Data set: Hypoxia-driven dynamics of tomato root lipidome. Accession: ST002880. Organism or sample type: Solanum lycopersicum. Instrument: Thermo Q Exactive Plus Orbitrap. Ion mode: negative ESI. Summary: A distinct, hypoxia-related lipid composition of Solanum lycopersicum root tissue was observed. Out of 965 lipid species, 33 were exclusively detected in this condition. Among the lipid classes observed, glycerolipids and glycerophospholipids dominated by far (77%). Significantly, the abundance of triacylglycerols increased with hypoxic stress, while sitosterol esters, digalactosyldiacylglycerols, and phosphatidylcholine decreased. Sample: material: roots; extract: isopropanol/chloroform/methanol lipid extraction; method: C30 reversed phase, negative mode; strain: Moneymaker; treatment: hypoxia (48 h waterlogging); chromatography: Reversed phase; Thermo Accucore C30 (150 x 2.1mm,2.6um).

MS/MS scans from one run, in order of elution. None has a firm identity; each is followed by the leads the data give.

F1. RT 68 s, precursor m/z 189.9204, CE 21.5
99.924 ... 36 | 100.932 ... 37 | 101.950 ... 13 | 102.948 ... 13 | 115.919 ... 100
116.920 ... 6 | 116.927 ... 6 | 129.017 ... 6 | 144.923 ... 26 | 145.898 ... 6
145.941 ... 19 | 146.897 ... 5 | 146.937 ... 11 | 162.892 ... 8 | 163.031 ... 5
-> Likely inorganic or metal-containing ion.

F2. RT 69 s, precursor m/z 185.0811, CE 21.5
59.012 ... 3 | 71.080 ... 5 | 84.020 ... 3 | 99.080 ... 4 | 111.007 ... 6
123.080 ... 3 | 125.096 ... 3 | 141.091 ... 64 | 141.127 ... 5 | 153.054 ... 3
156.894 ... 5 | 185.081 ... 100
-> C9H13O4-; most likely C9H14O4 as [M-H]-. No structure assigned.

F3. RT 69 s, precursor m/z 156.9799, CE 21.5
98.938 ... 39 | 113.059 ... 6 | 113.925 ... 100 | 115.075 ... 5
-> Likely inorganic or metal-containing ion.

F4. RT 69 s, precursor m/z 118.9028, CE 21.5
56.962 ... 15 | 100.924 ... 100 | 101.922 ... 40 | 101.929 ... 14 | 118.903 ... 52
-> Likely inorganic or metal-containing ion. This scan alone may not settle the call.

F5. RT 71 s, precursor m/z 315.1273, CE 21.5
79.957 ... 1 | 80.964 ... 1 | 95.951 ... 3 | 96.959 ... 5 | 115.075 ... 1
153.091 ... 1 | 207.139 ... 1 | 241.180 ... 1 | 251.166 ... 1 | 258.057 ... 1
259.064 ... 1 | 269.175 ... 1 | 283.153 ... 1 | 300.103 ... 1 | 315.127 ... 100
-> C15H23O5S-; most likely C15H24O5S as [M-H]-. No structure assigned.

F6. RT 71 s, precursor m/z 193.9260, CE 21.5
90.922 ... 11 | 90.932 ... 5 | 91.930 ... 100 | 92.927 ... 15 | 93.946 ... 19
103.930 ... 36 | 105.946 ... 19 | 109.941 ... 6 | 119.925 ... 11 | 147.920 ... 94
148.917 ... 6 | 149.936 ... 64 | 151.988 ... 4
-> Likely inorganic or metal-containing ion.

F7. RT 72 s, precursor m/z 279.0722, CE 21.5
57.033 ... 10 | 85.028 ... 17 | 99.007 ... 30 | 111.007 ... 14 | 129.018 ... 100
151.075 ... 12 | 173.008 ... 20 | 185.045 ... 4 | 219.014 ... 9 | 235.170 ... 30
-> Ion formula C10H15O9-; adduct and structure open.

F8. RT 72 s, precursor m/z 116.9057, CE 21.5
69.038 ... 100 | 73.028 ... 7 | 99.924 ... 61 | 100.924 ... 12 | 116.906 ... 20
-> Likely inorganic or metal-containing ion. This scan alone may not settle the call.

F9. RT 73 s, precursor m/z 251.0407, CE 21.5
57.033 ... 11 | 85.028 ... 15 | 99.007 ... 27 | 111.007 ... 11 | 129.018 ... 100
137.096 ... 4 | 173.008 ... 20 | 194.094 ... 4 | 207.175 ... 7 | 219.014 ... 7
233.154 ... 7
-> Ion formula C8H11O9-; adduct and structure open. The spectrum may be mixed.

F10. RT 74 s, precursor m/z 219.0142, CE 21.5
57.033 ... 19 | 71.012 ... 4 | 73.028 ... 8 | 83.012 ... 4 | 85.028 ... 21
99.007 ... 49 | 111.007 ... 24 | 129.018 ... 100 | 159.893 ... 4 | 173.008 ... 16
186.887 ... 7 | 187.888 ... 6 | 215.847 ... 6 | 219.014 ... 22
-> Tentative composition C7H7O8-.

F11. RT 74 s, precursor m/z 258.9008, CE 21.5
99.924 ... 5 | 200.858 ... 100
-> Likely inorganic or metal-containing ion. This scan alone may not settle the call.

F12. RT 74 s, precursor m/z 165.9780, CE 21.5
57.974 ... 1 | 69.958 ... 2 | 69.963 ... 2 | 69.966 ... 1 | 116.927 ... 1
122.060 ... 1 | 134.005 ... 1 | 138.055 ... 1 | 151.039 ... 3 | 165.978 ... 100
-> Likely inorganic or metal-containing ion. This scan alone may not settle the call.

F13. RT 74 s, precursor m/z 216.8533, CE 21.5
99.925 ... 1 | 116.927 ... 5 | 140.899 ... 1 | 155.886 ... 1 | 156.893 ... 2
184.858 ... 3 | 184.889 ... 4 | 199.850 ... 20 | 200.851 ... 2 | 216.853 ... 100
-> Likely inorganic or metal-containing ion.

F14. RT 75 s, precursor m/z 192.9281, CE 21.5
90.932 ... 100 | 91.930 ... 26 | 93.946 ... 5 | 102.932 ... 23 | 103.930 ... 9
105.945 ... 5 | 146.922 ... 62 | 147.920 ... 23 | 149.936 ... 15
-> Likely inorganic or metal-containing ion.

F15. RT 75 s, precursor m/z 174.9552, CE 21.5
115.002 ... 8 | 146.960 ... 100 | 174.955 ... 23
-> Likely inorganic or metal-containing ion.

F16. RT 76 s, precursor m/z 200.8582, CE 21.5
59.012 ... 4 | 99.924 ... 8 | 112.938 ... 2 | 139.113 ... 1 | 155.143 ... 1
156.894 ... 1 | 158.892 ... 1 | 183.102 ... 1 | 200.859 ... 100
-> Likely inorganic or metal-containing ion. This scan alone may not settle the call. The spectrum may be mixed.
